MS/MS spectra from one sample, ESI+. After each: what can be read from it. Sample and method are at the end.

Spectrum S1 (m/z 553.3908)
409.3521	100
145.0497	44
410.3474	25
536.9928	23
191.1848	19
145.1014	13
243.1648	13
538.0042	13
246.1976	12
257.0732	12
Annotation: Best ion formula, uncertain: C35H53O5+. This scan alone may not settle the call. Much of the strong signal is not assigned to this ion. Retention 10.6 min.

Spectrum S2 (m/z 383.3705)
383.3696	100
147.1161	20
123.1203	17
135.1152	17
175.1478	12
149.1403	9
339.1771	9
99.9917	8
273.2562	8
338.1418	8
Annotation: Small ions: 149.1403 C5H17N4O+. Retention 10.7 min.

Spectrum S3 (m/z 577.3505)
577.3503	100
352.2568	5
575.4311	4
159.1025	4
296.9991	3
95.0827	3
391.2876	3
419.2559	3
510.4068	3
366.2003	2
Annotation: Best ion formula, uncertain: C34H50NaO6+. Retention 10.7 min.

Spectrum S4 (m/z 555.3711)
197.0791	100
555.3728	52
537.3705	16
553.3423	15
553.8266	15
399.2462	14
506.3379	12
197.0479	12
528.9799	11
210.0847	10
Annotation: No annotation. Retention 10.7 min.

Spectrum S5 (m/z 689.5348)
355.2630	100 <C24H35O2+>
357.2788	50 <C24H37O2+>
653.5156	31 <C42H69O5+ loss of 2 H2O>
373.2729	28 <C24H37O3+>
315.2502	25
297.2415	23 <C18H33O3+>
279.2347	21
298.2406	18
356.2711	17 <C24H36O2+•>
689.5351	17 <C42H73O7+ (precursor)>
Annotation: Best ion formula, uncertain: C42H73O7+. This scan alone may not settle the call. Retention 10.7 min.

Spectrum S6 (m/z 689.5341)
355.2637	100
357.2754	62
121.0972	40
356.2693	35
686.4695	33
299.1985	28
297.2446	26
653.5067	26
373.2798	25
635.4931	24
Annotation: Best ion formula, uncertain: C42H73O7+. This scan alone may not settle the call. Retention 10.7 min.

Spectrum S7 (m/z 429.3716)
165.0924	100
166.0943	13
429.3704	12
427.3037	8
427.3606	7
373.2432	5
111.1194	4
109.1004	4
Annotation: Ion formula C29H49O2+; adduct and structure open. This scan alone may not settle the call. Retention 10.8 min.

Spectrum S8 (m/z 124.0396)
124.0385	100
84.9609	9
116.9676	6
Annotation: Best ion formula, uncertain: C6H6NO2+. This scan alone may not settle the call. Retention 10.9 min.

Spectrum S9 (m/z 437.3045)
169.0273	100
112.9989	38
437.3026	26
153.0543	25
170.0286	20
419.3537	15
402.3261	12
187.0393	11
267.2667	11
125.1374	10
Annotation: No annotation. Retention 10.9 min.

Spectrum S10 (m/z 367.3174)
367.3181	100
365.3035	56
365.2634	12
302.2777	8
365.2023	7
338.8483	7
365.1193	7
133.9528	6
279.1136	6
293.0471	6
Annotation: Best ion formula, uncertain: C21H44NaO3+. This scan alone may not settle the call. Retention 10.9 min.

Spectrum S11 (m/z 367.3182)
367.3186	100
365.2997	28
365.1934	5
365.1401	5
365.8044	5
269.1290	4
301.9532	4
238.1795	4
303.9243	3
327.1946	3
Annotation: Best ion formula, uncertain: C21H44NaO3+. This scan alone may not settle the call. Retention 10.9 min.

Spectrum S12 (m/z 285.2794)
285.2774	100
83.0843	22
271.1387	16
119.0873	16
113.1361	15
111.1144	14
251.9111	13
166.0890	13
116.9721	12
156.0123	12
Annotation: Best ion formula, uncertain: C18H37O2+. This scan alone may not settle the call. Much of the strong signal is not assigned to this ion. Retention 11.0 min.

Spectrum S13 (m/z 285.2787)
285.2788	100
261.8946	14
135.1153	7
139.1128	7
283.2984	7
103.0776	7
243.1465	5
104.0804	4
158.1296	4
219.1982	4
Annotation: Best ion formula, uncertain: C18H37O2+. Retention 11.0 min.

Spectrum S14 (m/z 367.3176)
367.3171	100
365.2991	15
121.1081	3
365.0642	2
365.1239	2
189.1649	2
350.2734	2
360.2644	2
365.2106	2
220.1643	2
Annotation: Best ion formula, uncertain: C21H44NaO3+. This scan alone may not settle the call. Retention 11.0 min.

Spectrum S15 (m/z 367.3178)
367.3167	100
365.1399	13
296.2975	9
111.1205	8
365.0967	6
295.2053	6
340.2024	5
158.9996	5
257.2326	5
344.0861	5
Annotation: Best ion formula, uncertain: C21H44NaO3+. This scan alone may not settle the call. Retention 11.0 min.

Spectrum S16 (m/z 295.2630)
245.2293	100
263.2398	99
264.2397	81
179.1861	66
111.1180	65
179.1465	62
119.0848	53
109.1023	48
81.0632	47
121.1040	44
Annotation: Best ion formula, uncertain: C19H35O2+. Much of the strong signal is not assigned to this ion. Retention 11.0 min.

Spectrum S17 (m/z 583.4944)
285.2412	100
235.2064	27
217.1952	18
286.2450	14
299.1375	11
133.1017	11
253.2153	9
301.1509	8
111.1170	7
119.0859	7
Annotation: Small ions: 133.1017 C10H13+, 119.0859 C9H11+, 111.1170 C8H15+. Retention 11.1 min.

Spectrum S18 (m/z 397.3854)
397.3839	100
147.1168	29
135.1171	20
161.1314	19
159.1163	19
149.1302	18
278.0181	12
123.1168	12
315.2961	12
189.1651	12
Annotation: Small ions: 159.1163 C12H15+, 147.1168 C11H15+, 135.1171 C10H15+, 123.1168 C9H15+. Retention 11.1 min.

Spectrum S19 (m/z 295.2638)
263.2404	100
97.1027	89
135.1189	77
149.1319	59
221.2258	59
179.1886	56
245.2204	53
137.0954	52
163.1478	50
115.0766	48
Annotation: Ion formula C19H35O2+; adduct and structure open. This scan alone may not settle the call. Much of the strong signal is not assigned to this ion. Retention 11.1 min.

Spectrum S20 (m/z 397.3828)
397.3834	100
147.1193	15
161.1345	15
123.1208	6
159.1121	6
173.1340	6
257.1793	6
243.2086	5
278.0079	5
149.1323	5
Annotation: Small ions: 149.1323 C11H17+. Retention 11.1 min.

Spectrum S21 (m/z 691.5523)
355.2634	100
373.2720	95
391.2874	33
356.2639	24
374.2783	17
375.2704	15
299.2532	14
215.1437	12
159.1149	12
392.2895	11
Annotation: Best ion formula, uncertain: C42H75O7+. This scan alone may not settle the call. Retention 11.1 min.

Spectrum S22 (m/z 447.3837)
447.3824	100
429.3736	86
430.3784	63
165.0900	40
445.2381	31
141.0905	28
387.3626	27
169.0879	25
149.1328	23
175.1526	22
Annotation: Ion C29H51O3+, likely [M+H]+ of C29H50O3; structure open. Retention 11.2 min.

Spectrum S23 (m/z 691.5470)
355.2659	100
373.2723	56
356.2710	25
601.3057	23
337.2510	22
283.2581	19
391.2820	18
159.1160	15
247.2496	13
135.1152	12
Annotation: Best ion formula, uncertain: C42H75O7+. This scan alone may not settle the call. Retention 11.2 min.

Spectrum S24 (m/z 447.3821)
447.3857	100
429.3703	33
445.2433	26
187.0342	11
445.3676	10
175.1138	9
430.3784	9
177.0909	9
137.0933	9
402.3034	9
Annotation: Ion C29H51O3+, likely [M+H]+ of C29H50O3; structure open. Retention 11.2 min.

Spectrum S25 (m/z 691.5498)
355.2647	100 <C24H35O2+>
356.2659	30
637.5162	22
373.2726	14 <C24H37O3+>
227.1437	10 <C16H19O+>
357.2706	9
638.5318	8
159.1144	7
337.2626	6
389.2625	6
Annotation: Best ion formula, uncertain: C42H75O7+. This scan alone may not settle the call. Retention 11.2 min.

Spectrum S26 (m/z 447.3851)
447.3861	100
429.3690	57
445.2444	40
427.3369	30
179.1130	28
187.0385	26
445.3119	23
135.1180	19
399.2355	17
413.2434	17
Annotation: Best ion formula, uncertain: C29H51O3+. This scan alone may not settle the call. Much of the strong signal is not assigned to this ion. Retention 11.2 min.

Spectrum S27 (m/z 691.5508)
355.2625	100 <C24H35O2+>
356.2672	27
373.2729	16 <C24H37O3+>
637.5165	14
161.1322	9 <C12H17+>
319.2328	7
357.2675	6
273.1873	6
337.2510	6
638.5248	6
Annotation: Best ion formula, uncertain: C42H75O7+. This scan alone may not settle the call. Retention 11.2 min.

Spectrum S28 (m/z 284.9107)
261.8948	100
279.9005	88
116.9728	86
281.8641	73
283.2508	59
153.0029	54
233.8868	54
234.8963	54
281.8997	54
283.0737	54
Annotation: Reads as inorganic or metal-containing ion. Retention 11.2 min.

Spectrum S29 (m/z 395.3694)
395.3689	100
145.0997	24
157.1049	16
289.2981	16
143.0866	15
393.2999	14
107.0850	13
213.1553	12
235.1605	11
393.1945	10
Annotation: Small ions: 107.0850 C8H11+. Retention 11.3 min.

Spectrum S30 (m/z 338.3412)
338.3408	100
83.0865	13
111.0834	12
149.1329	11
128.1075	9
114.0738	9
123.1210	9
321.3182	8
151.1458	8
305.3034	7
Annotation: Ion formula C22H44NO+; adduct and structure open. This scan alone may not settle the call. Retention 11.3 min.

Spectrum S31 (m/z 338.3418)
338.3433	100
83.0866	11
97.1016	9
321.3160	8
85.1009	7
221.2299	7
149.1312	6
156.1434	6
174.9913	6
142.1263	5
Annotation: Best ion formula, uncertain: C22H44NO+. Retention 11.3 min.

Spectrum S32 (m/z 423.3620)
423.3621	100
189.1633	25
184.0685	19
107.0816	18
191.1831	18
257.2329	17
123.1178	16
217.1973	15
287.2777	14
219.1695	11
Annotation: Best ion formula, uncertain: C30H47O+. Retention 11.3 min.

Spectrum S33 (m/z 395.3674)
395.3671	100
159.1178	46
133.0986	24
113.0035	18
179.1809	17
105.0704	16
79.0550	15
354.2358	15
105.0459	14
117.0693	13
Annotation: Ion formula C29H47+; adduct and structure open. This scan alone may not settle the call. Retention 11.3 min.

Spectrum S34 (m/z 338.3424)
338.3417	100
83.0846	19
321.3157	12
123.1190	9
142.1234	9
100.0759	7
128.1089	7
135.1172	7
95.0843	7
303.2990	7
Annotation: Best ion formula, uncertain: C22H44NO+. Retention 11.3 min.

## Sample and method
Source: Mus musculus
MS platform: maXis
Treatment: poly I:C, no Streptococcus
Material: cecum
Title: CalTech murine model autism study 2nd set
